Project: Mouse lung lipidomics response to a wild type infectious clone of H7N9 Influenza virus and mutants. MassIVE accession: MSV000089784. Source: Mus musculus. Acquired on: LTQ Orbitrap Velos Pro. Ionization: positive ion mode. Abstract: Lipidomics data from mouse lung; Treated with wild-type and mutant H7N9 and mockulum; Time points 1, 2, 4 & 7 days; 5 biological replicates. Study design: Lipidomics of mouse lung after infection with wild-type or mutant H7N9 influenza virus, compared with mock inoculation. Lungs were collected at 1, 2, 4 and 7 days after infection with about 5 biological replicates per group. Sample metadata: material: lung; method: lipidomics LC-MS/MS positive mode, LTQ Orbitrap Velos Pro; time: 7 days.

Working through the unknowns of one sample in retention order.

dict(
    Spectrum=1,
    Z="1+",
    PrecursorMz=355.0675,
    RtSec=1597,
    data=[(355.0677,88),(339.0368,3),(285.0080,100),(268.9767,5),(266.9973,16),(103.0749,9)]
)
Reads as siloxane background ion.

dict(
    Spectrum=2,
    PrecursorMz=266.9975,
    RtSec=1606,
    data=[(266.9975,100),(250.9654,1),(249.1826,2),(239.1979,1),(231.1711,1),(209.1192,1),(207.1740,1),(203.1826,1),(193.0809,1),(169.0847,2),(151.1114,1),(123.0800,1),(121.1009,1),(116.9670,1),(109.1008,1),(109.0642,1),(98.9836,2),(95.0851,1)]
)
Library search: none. No formula scored well.

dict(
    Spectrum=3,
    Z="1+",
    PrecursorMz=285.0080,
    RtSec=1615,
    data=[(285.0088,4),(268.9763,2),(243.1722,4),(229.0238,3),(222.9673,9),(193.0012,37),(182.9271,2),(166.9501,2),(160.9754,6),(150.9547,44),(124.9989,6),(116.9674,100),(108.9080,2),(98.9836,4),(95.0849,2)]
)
Reads as inorganic or metal-containing ion.

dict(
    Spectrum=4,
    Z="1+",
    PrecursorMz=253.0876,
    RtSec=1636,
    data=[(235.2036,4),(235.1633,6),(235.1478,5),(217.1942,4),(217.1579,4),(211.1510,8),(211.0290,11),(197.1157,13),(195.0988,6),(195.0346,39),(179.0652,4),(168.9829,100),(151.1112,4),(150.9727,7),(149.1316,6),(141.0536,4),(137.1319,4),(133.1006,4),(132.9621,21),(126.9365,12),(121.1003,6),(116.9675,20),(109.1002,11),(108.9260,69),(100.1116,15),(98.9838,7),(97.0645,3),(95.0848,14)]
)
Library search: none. No formula scored well. Low-mass fragments fit 149.1316 C11H17+, 121.1003 C9H13+, 109.1002 C8H13+, 95.0848 C7H11+.

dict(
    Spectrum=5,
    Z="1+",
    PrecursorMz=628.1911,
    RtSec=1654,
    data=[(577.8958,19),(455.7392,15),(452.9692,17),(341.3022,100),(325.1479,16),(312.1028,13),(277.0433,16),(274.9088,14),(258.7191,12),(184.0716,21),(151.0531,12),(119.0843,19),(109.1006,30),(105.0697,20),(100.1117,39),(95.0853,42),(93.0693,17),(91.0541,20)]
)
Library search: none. No formula scored well. Low-mass fragments fit 119.0843 C9H11+, 109.1006 C8H13+, 105.0697 C8H9+, 100.1117 C6H14N+, 95.0853 C7H11+, 93.0693 C7H9+, 91.0541 C7H7+. Often a marker: 91.0541 (benzyl or tropylium); isomers are possible.

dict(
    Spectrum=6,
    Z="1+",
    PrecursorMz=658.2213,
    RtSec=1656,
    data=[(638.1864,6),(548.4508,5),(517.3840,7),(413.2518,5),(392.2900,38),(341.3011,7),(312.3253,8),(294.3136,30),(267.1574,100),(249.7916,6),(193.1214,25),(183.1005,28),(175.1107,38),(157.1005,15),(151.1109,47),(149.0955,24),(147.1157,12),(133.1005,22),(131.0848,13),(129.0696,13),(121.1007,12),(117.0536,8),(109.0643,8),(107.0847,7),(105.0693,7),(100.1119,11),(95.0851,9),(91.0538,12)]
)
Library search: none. Formula candidates: C29H41NO14P+ 0.14. Low-mass fragments fit 157.1005 C12H13+, 151.1109 C10H15O+, 149.0955 C10H13O+, 147.1157 C11H15+, 133.1005 C10H13+, 131.0848 C10H11+, 129.0696 C10H9+, 121.1007 C9H13+, 117.0536 C5H9O3+, 109.0643 C7H9O+, 107.0847 C8H11+, 105.0693 C8H9+, 100.1119 C6H14N+, 95.0851 C7H11+, 91.0538 C7H7+.

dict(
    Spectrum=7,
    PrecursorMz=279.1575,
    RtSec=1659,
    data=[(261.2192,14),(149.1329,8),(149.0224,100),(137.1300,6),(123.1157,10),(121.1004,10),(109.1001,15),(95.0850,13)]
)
Ion C16H23O4+, likely [M+H]+ of C16H22O4; structure open. Class: Benzene and substituted derivatives.
Assigned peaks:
- 95.0850 C7H11+ (loss of C9H12O4)
- 109.1001 C8H13+ (loss of C8H10O4)
- 121.1004 C9H13+ (loss of C7H10O4)
- 123.1157 C9H15+ (loss of C7H8O4)
- 149.0224 C8H5O3+ (loss of C8H18O)
Possible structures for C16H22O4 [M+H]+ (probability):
- Dibutyl phthalate, CCCCOC(=O)c1ccccc1C(=O)OCCCC (0.30)
- Diisobutyl phthalate, CC(C)COC(=O)c1ccccc1C(=O)OCC(C)C (0.07)
- MEHP, CCCCC(CC)COC(=O)c1ccccc1C(=O)O (0.05)
- other (0.58)

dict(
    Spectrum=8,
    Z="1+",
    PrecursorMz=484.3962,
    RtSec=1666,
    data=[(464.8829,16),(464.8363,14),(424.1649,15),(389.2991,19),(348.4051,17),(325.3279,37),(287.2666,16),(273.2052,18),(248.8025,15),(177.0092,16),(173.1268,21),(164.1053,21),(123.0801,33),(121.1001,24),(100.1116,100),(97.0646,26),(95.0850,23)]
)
Tentative composition C28H54NO5+.
Assigned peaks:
- 95.0850 C7H11+
- 97.0646 C6H9O+
- 100.1116 C6H14N+
- 121.1001 C9H13+
- 123.0801 C8H11O+
- 164.1053 C10H14NO+
- 273.2052 C15H29O4+

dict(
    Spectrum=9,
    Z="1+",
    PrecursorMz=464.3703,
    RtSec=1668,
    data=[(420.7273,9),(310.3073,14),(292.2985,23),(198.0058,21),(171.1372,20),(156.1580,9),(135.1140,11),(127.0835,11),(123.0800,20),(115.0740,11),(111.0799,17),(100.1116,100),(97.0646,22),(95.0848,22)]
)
Tentative composition C28H50NO4+. This scan alone may not settle the call.
Assigned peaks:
- 95.0848 C7H11+
- 97.0646 C6H9O+
- 100.1116 C6H14N+
- 111.0799 C7H11O+
- 115.0740 C6H11O2+
- 123.0800 C8H11O+
- 171.1372 C10H19O2+
- 292.2985 C20H38N+ (loss of C8H12O4)

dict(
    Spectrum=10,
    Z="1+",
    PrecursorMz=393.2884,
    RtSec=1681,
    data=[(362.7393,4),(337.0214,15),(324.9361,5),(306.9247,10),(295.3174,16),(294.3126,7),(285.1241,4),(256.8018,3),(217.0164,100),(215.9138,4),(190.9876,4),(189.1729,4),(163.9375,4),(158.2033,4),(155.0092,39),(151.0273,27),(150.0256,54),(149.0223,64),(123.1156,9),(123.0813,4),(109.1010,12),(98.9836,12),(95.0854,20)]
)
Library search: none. No formula scored well. Low-mass fragments fit 123.1156 C9H15+, 109.1010 C8H13+, 95.0854 C7H11+.

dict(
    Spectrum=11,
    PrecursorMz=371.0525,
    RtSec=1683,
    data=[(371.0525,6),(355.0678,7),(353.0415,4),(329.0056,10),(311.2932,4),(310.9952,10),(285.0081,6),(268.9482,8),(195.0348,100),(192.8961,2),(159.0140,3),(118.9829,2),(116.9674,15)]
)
Reads as metal adduct ion. This scan alone may not settle the call.

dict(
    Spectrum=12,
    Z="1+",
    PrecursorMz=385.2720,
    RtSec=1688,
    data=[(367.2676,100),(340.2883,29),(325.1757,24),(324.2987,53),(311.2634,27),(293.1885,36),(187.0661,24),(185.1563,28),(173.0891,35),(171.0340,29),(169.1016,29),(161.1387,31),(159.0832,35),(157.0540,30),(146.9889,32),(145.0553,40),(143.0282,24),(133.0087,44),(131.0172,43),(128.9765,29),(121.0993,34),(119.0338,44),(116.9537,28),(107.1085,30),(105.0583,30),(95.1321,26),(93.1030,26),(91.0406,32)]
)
Composition C25H37O3+; not identified further. This scan alone may not settle the call. Much of the strong signal is not assigned to this ion.

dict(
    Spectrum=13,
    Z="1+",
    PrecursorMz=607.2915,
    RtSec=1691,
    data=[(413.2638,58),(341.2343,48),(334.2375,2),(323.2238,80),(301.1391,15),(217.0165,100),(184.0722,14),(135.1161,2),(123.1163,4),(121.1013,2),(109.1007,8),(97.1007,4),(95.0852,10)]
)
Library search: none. No formula scored well. Low-mass fragments fit 109.1007 C8H13+, 95.0852 C7H11+.

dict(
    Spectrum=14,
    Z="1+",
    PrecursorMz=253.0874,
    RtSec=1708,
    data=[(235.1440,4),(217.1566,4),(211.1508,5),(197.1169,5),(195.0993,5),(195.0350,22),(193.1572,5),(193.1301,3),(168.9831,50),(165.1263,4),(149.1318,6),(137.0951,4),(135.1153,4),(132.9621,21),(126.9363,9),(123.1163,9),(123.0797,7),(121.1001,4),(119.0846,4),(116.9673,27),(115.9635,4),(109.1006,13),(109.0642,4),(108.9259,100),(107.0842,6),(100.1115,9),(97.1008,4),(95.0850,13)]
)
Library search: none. No formula scored well. Low-mass fragments fit 149.1318 C11H17+, 123.1163 C9H15+, 123.0797 C8H11O+, 109.1006 C8H13+, 95.0850 C7H11+.

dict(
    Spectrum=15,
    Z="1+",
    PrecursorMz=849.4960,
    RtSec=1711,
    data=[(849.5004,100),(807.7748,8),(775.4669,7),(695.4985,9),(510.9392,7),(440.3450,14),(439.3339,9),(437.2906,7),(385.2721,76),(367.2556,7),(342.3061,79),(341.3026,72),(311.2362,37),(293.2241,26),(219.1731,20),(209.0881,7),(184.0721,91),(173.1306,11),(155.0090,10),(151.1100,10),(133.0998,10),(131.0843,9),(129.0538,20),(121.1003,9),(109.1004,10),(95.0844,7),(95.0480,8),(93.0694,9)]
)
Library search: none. No formula scored well. Low-mass fragments fit 133.0998 C10H13+, 131.0843 C10H11+, 129.0538 C6H9O3+, 121.1003 C9H13+, 109.1004 C8H13+, 95.0844 C7H11+, 93.0694 C7H9+.
